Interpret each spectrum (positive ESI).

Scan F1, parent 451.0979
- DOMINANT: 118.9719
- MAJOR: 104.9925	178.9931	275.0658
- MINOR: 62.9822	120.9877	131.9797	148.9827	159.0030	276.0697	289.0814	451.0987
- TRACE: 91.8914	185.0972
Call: Neutral losses: C6H8O6 to 275.0658. Ranked ion formulas (unconfirmed): C21H24O7PS+ (score 0.10, explains 78%). Elutes at 3.6 min.

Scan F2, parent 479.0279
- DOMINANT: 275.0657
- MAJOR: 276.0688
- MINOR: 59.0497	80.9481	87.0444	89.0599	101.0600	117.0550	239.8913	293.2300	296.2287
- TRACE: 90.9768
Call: By mass alone: 89.0599 C4H9O2+, 87.0444 C4H7O2+, 59.0497 C3H7O+. Elutes at 4.4 min.

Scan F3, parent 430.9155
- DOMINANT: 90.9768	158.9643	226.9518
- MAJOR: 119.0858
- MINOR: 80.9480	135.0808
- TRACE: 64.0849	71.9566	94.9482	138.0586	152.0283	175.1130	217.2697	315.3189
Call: Probably not a sample metabolite as such: salt cluster ion, C6H6O12Na7+. Elutes at 7.2 min.

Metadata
Organism: Homo sapiens
Mass spectrometer: Q Exactive
This injection: material: serum
Dataset: U19 T1000 Serum Untargeted Metabolomics
